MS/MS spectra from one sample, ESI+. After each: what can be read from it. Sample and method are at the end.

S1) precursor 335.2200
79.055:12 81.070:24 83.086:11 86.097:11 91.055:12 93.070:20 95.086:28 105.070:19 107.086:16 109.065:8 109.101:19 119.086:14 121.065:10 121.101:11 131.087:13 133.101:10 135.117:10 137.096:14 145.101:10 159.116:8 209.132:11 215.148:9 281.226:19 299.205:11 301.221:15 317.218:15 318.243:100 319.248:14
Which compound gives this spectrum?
Fragments with one fitting formula: 159.116 C12H15+, 145.101 C11H13+, 135.117 C10H15+, 121.101 C9H13+, 119.086 C9H11+, 109.101 C8H13+, 107.086 C8H11+, 105.070 C8H9+, 95.086 C7H11+, 93.070 C7H9+, 91.055 C7H7+, 86.097 C5H12N+, 83.086 C6H11+, 81.070 C6H9+, 79.055 C6H7+. Retention time: 4.0 min.

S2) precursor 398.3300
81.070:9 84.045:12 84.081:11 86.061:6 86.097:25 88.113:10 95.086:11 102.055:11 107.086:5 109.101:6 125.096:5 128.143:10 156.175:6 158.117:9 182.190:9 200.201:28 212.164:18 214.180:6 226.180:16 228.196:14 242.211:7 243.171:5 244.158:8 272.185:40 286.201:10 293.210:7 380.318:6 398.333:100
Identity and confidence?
Fragments with one fitting formula: 156.175 C10H22N+, 128.143 C8H18N+, 109.101 C8H13+, 107.086 C8H11+, 102.055 C4H8NO2+, 95.086 C7H11+, 88.113 C5H14N+, 86.097 C5H12N+, 86.061 C4H8NO+, 84.081 C5H10N+, 84.045 C4H6NO+, 81.070 C6H9+. Retention time: 4.0 min.

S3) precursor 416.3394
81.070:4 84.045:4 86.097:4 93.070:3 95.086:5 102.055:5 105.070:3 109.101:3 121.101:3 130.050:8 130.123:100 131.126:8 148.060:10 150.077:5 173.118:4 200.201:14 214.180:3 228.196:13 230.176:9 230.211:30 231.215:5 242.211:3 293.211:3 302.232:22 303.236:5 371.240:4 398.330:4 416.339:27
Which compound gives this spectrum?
Fragments with one fitting formula: 130.050 C5H8NO3+, 102.055 C4H8NO2+, 95.086 C7H11+. Retention time: 3.9 min.

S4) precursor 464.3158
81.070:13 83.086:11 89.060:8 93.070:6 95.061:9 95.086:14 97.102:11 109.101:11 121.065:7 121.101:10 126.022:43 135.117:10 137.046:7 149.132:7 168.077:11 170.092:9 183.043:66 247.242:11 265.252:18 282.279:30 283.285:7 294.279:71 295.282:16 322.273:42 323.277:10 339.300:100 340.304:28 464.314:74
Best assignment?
Fragments with one fitting formula: 170.092 C7H12N3O2+, 168.077 C7H10N3O2+, 149.132 C11H17+, 135.117 C10H15+, 121.101 C9H13+, 109.101 C8H13+, 97.102 C7H13+, 95.086 C7H11+, 95.061 C5H7N2+, 93.070 C7H9+, 89.060 C4H9O2+, 83.086 C6H11+, 81.070 C6H9+. Retention time: 3.9 min.

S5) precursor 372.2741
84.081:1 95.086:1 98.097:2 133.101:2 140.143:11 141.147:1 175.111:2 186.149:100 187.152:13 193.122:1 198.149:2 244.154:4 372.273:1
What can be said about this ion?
The ion is C20H38NO5+. A better scan would help confirm this. Estimated probability 0.94. Retention time: 3.9 min.
Peak assignments: 140.143 C9H18N+ | 186.149 C10H20NO2+ loss of C10H18O3 | 372.273 C20H38NO5+ precursor

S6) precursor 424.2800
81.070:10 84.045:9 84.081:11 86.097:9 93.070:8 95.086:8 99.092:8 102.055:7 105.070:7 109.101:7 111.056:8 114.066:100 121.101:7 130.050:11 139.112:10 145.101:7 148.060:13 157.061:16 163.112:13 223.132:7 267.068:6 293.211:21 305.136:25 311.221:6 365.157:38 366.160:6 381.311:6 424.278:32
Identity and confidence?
Tentative composition C22H38N3O5+. Estimated probability 0.55. Retention time: 3.8 min.
Peak assignments: 81.070 C6H9+ | 84.045 C4H6NO+ | 84.081 C5H10N+ | 86.097 C5H12N+ | 93.070 C7H9+ | 95.086 C7H11+ | 99.092 C5H11N2+ | 102.055 C4H8NO2+ | 105.070 C8H9+ | 109.101 C8H13+ | 111.056 C5H7N2O+ | 114.066 C4H8N3O+ | 121.101 C9H13+ | 130.050 C5H8NO3+ | 139.112 C9H15O+ | 145.101 C11H13+ | 148.060 C5H10NO4+ | 157.061 C6H9N2O3+ | 163.112 C11H15O+ | 223.132 C13H19O3+ | 293.211 C18H29O3+ loss of C4H9N3O2 | 311.221 C18H31O4+ loss of C4H7N3O | 424.278 C22H38N3O5+ precursor

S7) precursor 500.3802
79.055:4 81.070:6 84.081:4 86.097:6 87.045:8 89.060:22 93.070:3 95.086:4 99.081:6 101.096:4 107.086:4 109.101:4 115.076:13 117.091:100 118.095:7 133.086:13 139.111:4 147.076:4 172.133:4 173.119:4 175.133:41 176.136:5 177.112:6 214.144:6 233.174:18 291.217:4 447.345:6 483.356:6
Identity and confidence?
Likely PPG (8), CC(O)COC(C)COC(C)COC(C)COC(C)COC(C)COC(C)COC(C)CO or a close isomer (C24H50O9, [M+NH4]+). Likely class: Organooxygen compounds. Estimated probability 0.76. Retention time: 3.9 min.
Peak assignments: 81.070 C6H9+ | 87.045 C4H7O2+ | 89.060 C4H9O2+ | 95.086 C7H11+ | 99.081 C6H11O+ | 101.096 C6H13O+ | 109.101 C8H13+ | 115.076 C6H11O2+ | 117.091 C6H13O2+ | 139.111 C9H15O+ | 172.133 C9H18NO2+ | 175.133 C9H19O3+ | 177.112 C8H17O4+ | 214.144 C11H20NO3+ | 233.174 C12H25O4+ | 483.356 C24H51O9+ loss of NH3
Candidates for C24H50O9 [M+NH4]+, with the chance of each: PPG (8), CC(O)COC(C)COC(C)COC(C)COC(C)COC(C)COC(C)COC(C)CO: 44% | CC(O)COC(C)COC(C)COC(C)COCC(C)OCC(C)OCC(C)OCC(C)O: 11% | OCCCOCCCOCCCOCCCOCCCOCCCOCCCOCCCO: 7% | none of these: 38%

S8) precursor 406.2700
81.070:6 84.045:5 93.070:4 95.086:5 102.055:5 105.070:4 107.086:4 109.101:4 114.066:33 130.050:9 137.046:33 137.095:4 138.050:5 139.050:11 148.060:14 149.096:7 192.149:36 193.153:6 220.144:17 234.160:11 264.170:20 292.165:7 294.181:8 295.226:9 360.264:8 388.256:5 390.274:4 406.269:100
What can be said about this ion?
Tentative composition C22H36N3O4+. Estimated probability 0.63. Retention time: 3.9 min.
Peak assignments: 81.070 C6H9+ | 84.045 C4H6NO+ | 93.070 C7H9+ | 95.086 C7H11+ | 102.055 C4H8NO2+ | 105.070 C8H9+ | 107.086 C8H11+ | 109.101 C8H13+ | 114.066 C4H8N3O+ | 130.050 C5H8NO3+ | 137.095 C7H11N3+• | 148.060 C5H10NO4+ | 149.096 C10H13O+ | 192.149 C11H18N3+ | 220.144 C12H18N3O+ loss of C10H18O3 | 234.160 C13H20N3O+ loss of C9H16O3 | 264.170 C14H22N3O2+ loss of C8H14O2 | 292.165 C15H22N3O3+ loss of C7H14O | 294.181 C15H24N3O3+ loss of C7H12O | 295.226 C18H31O3+ loss of C4H5N3O | 360.264 C21H34N3O2+ loss of CH2O2 | 406.269 C22H36N3O4+ precursor

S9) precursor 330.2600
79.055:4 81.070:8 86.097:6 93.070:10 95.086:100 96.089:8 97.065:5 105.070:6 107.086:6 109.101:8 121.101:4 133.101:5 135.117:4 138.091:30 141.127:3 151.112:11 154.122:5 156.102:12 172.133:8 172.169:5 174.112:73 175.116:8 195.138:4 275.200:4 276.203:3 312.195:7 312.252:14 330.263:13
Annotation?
Fragments with one fitting formula: 109.101 C8H13+, 107.086 C8H11+, 105.070 C8H9+, 95.086 C7H11+, 93.070 C7H9+, 86.097 C5H12N+, 81.070 C6H9+. Retention time: 3.9 min.

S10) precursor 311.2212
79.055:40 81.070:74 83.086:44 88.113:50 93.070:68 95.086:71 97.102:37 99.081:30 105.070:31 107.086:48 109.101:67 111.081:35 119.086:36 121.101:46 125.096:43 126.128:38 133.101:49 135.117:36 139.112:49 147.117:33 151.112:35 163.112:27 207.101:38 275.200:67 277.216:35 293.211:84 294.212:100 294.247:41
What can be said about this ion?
The ion is C18H31O4+. Estimated probability 1.00. Retention time: 3.8 min.
Peak assignments: 79.055 C6H7+ | 81.070 C6H9+ | 83.086 C6H11+ | 93.070 C7H9+ | 95.086 C7H11+ | 97.102 C7H13+ | 99.081 C6H11O+ | 105.070 C8H9+ | 107.086 C8H11+ | 109.101 C8H13+ | 111.081 C7H11O+ | 119.086 C9H11+ loss of C9H20O4 | 121.101 C9H13+ loss of C9H18O4 | 125.096 C8H13O+ loss of C10H18O3 | 135.117 C10H15+ loss of C8H16O4 | 139.112 C9H15O+ loss of C9H16O3 | 147.117 C11H15+ loss of C7H16O4 | 151.112 C10H15O+ loss of C8H16O3 | 163.112 C11H15O+ loss of C7H16O3 | 275.200 C18H27O2+ loss of 2 H2O | 293.211 C18H29O3+ loss of H2O

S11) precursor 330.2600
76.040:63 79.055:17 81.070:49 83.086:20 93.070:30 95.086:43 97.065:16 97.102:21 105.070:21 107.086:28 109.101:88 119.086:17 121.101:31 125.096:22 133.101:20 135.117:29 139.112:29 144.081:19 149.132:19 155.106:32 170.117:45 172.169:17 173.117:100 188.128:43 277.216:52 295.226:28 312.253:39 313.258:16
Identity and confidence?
Fragments with one fitting formula: 121.101 C9H13+, 119.086 C9H11+, 109.101 C8H13+, 107.086 C8H11+, 105.070 C8H9+, 97.102 C7H13+, 97.065 C6H9O+, 95.086 C7H11+, 93.070 C7H9+, 83.086 C6H11+, 81.070 C6H9+, 79.055 C6H7+, 76.040 C2H6NO2+. Retention time: 3.8 min.

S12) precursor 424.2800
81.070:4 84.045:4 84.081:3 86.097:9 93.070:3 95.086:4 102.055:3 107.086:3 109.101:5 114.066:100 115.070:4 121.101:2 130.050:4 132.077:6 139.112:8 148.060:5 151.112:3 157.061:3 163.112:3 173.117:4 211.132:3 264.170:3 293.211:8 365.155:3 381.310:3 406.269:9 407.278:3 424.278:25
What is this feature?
Tentative composition C22H38N3O5+. Estimated probability 0.55. Retention time: 3.9 min.
Peak assignments: 84.045 C4H6NO+ | 86.097 C5H12N+ | 95.086 C7H11+ | 109.101 C8H13+ | 114.066 C4H8N3O+ | 130.050 C5H8NO3+ | 132.077 C4H10N3O2+ | 139.112 C9H15O+ | 148.060 C5H10NO4+ | 173.117 C9H17O3+ | 406.269 C22H36N3O4+ loss of H2O | 424.278 C22H38N3O5+ precursor

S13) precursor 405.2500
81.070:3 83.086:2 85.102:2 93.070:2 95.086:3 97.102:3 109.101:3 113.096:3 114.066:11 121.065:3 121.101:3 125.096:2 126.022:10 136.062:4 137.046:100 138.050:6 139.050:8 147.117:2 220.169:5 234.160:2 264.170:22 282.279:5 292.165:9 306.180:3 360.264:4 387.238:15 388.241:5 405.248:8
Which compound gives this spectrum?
Tentative composition C21H33N4O4+. A better scan would help confirm this. Estimated probability 0.73. Retention time: 4.0 min.
Peak assignments: 114.066 C4H8N3O+ | 137.046 C5H5N4O+ | 220.169 C14H22NO+ loss of C7H11N3O3 | 264.170 C14H22N3O2+ loss of C7H11NO2 | 292.165 C15H22N3O3+ loss of C6H11NO | 387.238 C21H31N4O3+ loss of H2O | 405.248 C21H33N4O4+ precursor

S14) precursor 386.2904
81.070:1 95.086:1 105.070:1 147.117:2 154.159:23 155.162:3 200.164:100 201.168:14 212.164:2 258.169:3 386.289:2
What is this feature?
Tentative composition C21H40NO5+. Estimated probability 0.59. Retention time: 3.9 min.
Peak assignments: 154.159 C10H20N+ | 200.164 C11H22NO2+ loss of C10H18O3 | 386.289 C21H40NO5+ precursor

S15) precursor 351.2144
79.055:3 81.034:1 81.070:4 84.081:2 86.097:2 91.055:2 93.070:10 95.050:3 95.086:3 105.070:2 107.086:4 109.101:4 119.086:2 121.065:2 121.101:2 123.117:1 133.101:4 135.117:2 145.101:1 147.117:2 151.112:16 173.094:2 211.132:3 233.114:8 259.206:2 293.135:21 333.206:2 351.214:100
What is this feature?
Tentative composition C18H32NaO5+. Another ion of the same compound would help confirm this. Estimated probability 0.67. Retention time: 3.9 min.
Peak assignments: 79.055 C6H7+ | 81.034 C5H5O+ | 81.070 C6H9+ | 91.055 C7H7+ | 93.070 C7H9+ | 95.050 C6H7O+ | 95.086 C7H11+ | 105.070 C8H9+ | 107.086 C8H11+ | 109.101 C8H13+ | 119.086 C9H11+ | 121.065 C8H9O+ | 121.101 C9H13+ | 123.117 C9H15+ | 135.117 C10H15+ | 145.101 C11H13+ | 147.117 C11H15+ | 151.112 C10H15O+ | 173.094 C10H14NaO+ loss of C8H18O4 | 211.132 C12H19O3+ loss of C6H13NaO2 | 233.114 C12H18NaO3+ loss of C6H14O2 | 259.206 C18H27O+ loss of H5NaO4 | 293.135 C14H22NaO5+ loss of C4H10 | 333.206 C18H30NaO4+ loss of H2O | 351.214 C18H32NaO5+ precursor

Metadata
Sample origin: Homo sapiens
Acquired on: Q Exactive
Preparation in this study: Dry skin swabs extracted and analysed by LC-MS on a Q Exactive; injection and extraction blanks included.
Run details: material: skin swab, left hip (dry swab); time: 12 days since placement; clinical group: post rupture
Study: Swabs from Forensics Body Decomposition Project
